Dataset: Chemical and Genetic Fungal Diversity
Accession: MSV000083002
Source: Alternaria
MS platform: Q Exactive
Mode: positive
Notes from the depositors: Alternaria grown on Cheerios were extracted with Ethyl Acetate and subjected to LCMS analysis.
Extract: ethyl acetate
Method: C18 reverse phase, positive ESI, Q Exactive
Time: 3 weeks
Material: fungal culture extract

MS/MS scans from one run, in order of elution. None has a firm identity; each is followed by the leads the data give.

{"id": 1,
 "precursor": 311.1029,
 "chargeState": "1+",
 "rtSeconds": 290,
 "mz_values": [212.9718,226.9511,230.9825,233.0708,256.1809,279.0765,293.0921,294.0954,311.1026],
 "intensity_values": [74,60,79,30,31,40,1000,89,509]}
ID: Likely formula C17H14N2O4 ([M+H]+, ion C17H15N2O4+). Confidence 0.86.
Peak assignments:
  279.0765 = C16H11N2O3+ loss of CH4O
  293.0921 = C17H13N2O3+ loss of H2O
  311.1026 = C17H15N2O4+ precursor
Ranked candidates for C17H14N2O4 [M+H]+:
  COc1cc(C=Cc2nc3c(C(=O)O)cccc3[nH]2)ccc1O: 41%
  something else: 59%

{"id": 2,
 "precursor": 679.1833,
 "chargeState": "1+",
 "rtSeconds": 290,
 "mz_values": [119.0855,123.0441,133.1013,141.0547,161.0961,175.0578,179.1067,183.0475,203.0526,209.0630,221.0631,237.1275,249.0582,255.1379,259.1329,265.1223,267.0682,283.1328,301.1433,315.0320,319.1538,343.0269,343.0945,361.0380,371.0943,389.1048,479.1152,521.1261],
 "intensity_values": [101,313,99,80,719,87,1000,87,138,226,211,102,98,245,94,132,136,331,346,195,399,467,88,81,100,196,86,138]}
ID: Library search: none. Ranked ion formulas (unconfirmed): C29H36NaO17+ (score 0.17, explains 95%). Fragments with one fitting formula: 141.0547 C7H9O3+, 133.1013 C10H13+, 123.0441 C7H7O2+, 119.0855 C9H11+.

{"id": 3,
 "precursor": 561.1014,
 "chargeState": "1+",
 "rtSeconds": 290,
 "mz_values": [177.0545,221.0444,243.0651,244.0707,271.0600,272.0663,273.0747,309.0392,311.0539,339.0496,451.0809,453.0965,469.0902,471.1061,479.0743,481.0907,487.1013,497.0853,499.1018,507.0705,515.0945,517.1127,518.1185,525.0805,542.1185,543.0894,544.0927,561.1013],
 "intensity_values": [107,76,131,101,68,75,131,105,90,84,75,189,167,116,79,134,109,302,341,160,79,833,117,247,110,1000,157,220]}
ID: Likely formula C29H20O12 ([M+H]+, ion C29H21O12+). Confidence 0.93.
Peak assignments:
  177.0545 = C10H9O3+
  221.0444 = C11H9O5+
  243.0651 = C14H11O4+
  271.0600 = C15H11O5+
  309.0392 = C17H9O6+
  339.0496 = C18H11O7+
  451.0809 = C27H15O7+
  453.0965 = C27H17O7+
  471.1061 = C27H19O8+ loss of C2H2O4
  481.0907 = C28H17O8+ loss of CH4O4
  487.1013 = C27H19O9+ loss of C2H2O3
  497.0853 = C28H17O9+ loss of CH2O2 + H2O
  499.1018 = C28H19O9+ loss of CH2O3
  507.0705 = C29H15O9+ loss of 3 H2O
  517.1127 = C28H21O10+ loss of CO2
  525.0805 = C29H17O10+ loss of 2 H2O
  561.1013 = C29H21O12+ precursor

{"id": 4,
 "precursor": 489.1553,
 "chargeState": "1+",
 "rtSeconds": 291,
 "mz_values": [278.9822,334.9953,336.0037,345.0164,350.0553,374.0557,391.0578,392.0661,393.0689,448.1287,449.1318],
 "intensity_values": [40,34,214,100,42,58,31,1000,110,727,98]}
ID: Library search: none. Formula: undetermined.

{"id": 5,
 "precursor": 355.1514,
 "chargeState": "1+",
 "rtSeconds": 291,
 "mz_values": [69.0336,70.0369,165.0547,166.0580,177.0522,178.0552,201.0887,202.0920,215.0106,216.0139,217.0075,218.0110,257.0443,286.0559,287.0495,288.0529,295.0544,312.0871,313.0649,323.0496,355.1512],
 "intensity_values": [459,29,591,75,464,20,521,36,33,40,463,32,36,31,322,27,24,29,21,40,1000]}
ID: Ion formula probably C19H24NaO5+. Confidence 0.57.
Peak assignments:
  69.0336 = C4H5O+
  165.0547 = C9H9O3+
  177.0522 = C8H10NaO3+
  201.0887 = C11H14NaO2+
  355.1512 = C19H24NaO5+ precursor

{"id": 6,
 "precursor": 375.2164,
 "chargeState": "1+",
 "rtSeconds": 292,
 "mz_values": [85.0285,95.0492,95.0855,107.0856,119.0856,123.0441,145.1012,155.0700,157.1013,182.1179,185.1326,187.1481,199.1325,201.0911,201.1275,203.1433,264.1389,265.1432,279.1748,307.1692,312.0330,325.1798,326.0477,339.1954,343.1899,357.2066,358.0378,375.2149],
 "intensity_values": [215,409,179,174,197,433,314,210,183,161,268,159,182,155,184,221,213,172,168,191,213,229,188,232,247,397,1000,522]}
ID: Likely formula C22H30O5 ([M+H]+, ion C22H31O5+). Confidence 0.92.
Peak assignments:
  85.0285 = C4H5O2+
  95.0492 = C6H7O+
  95.0855 = C7H11+
  107.0856 = C8H11+
  119.0856 = C9H11+
  123.0441 = C7H7O2+
  145.1012 = C11H13+
  155.0700 = C8H11O3+
  157.1013 = C12H13+
  185.1326 = C14H17+
  187.1481 = C14H19+
  199.1325 = C11H19O3+
  201.0911 = C13H13O2+
  201.1275 = C14H17O+
  203.1433 = C14H19O+
  265.1432 = C15H21O4+
  279.1748 = C20H23O+ loss of C2H8O4
  307.1692 = C21H23O2+ loss of CH8O3
  325.1798 = C21H25O3+ loss of CH6O2
  339.1954 = C22H27O3+ loss of 2 H2O
  343.1899 = C21H27O4+ loss of CH4O
  357.2066 = C22H29O4+ loss of H2O
  375.2149 = C22H31O5+ precursor

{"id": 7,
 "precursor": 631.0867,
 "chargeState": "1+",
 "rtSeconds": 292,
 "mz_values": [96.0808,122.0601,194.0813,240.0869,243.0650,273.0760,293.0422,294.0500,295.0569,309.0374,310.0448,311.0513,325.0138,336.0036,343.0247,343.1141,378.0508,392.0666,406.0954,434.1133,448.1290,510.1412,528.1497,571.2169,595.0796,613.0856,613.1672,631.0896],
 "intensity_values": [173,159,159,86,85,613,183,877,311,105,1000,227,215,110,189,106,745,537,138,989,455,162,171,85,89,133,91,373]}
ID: Ion formula probably C30H24NaO12S+. A better scan would help confirm this. Confidence 0.75.
Peak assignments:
  243.0650 = C14H11O4+
  343.1141 = C23H19OS+
  434.1133 = C26H19NaO5+•
  448.1290 = C27H21NaO5+•
  631.0896 = C30H24NaO12S+ precursor

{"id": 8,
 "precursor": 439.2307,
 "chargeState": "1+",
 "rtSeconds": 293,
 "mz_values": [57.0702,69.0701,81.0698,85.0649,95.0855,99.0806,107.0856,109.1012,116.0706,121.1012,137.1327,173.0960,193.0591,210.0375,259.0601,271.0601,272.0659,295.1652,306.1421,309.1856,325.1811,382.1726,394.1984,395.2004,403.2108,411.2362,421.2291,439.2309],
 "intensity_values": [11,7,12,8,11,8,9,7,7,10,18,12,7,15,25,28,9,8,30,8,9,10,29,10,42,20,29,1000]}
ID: Ion formula probably C21H36NaO8+. Another ion of the same compound would help confirm this.

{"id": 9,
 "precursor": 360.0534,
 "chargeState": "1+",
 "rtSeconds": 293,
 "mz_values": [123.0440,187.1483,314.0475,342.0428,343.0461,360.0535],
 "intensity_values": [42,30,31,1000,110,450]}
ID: Likely formula C17H13NO6S ([M+H]+, ion C17H14NO6S+). Confidence 0.75.
Peak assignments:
  123.0440 = C7H7O2+
  342.0428 = C17H12NO5S+ loss of H2O
  360.0535 = C17H14NO6S+ precursor

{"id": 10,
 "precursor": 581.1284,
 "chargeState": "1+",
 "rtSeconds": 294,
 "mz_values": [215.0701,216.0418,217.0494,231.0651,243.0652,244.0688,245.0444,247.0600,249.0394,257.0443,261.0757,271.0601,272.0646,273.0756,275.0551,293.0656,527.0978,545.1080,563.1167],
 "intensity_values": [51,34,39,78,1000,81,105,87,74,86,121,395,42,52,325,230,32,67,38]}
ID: Ion formula probably C29H25O13+. Confidence 0.81.
Peak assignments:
  215.0701 = C13H11O3+
  231.0651 = C13H11O4+
  243.0652 = C14H11O4+
  245.0444 = C13H9O5+
  247.0600 = C13H11O5+
  249.0394 = C12H9O6+
  257.0443 = C14H9O5+
  261.0757 = C14H13O5+
  271.0601 = C15H11O5+
  273.0756 = C15H13O5+
  275.0551 = C14H11O6+
  293.0656 = C14H13O7+
  545.1080 = C29H21O11+ loss of 2 H2O

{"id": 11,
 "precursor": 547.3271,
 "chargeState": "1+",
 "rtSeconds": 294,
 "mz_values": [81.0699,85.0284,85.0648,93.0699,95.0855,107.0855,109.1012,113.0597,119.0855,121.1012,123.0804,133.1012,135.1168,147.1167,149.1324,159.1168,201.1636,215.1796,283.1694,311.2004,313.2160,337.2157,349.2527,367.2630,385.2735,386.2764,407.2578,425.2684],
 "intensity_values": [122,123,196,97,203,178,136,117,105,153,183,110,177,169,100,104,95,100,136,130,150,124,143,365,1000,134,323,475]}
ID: Likely formula C31H46O8 ([M+H]+, ion C31H47O8+). A better scan would help confirm this. Confidence 0.79.
Peak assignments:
  81.0699 = C6H9+
  85.0284 = C4H5O2+
  85.0648 = C5H9O+
  93.0699 = C7H9+
  95.0855 = C7H11+
  107.0855 = C8H11+
  109.1012 = C8H13+
  113.0597 = C6H9O2+
  119.0855 = C9H11+
  121.1012 = C9H13+
  123.0804 = C8H11O+
  133.1012 = C10H13+
  135.1168 = C10H15+
  147.1167 = C11H15+
  149.1324 = C11H17+
  159.1168 = C12H15+
  201.1636 = C15H21+
  215.1796 = C16H23+
  283.1694 = C19H23O2+
  311.2004 = C21H27O2+
  313.2160 = C21H29O2+
  337.2157 = C23H29O2+
  349.2527 = C25H33O+
  367.2630 = C25H35O2+
  385.2735 = C25H37O3+
  425.2684 = C27H37O4+

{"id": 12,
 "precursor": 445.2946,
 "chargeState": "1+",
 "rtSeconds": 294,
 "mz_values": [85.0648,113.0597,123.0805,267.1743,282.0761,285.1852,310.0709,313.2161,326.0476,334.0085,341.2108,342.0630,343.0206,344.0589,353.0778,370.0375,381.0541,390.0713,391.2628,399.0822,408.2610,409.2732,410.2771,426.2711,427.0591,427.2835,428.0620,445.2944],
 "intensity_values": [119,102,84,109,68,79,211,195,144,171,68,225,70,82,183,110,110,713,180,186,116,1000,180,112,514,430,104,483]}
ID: Ion formula probably C27H41O5+. A better scan would help confirm this.

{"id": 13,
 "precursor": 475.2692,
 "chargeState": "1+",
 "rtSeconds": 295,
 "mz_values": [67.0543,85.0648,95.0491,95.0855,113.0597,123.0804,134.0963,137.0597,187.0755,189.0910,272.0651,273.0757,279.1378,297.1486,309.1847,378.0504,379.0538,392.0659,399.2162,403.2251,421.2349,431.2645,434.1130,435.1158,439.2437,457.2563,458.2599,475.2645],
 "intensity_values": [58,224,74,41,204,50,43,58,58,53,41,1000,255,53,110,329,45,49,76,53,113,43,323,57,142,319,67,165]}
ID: Likely formula C27H38O7 ([M+H]+, ion C27H39O7+). Confidence 0.70.
Peak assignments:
  67.0543 = C5H7+
  85.0648 = C5H9O+
  95.0491 = C6H7O+
  95.0855 = C7H11+
  113.0597 = C6H9O2+
  123.0804 = C8H11O+
  137.0597 = C8H9O2+
  187.0755 = C12H11O2+
  189.0910 = C12H13O2+
  273.0757 = C15H13O5+
  297.1486 = C19H21O3+
  309.1847 = C21H25O2+
  399.2162 = C24H31O5+ loss of C3H8O2
  475.2645 = C27H39O7+ precursor

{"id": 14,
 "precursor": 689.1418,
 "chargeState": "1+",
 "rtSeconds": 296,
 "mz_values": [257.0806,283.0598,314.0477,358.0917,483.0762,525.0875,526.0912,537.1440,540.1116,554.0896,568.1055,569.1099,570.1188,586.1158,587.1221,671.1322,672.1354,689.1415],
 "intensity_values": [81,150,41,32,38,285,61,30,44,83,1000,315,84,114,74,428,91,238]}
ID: Ion formula probably C34H29N2O12S+. Confidence 0.56.
Peak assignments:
  314.0477 = C16H12NO4S+
  525.0875 = C29H19NO7S+•
  540.1116 = C30H22NO7S+
  554.0896 = C30H20NO8S+
  568.1055 = C31H22NO8S+
  586.1158 = C31H24NO9S+
  671.1322 = C34H27N2O11S+ loss of H2O
  689.1415 = C34H29N2O12S+ precursor

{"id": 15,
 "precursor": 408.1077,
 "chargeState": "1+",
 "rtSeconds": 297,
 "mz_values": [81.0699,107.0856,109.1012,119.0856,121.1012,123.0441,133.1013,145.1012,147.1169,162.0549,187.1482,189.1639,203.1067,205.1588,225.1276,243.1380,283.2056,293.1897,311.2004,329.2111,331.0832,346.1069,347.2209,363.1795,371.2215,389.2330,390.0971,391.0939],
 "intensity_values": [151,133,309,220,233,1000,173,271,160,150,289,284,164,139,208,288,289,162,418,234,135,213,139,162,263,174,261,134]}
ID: Likely formula C22H17NO7 ([M+H]+, ion C22H18NO7+).
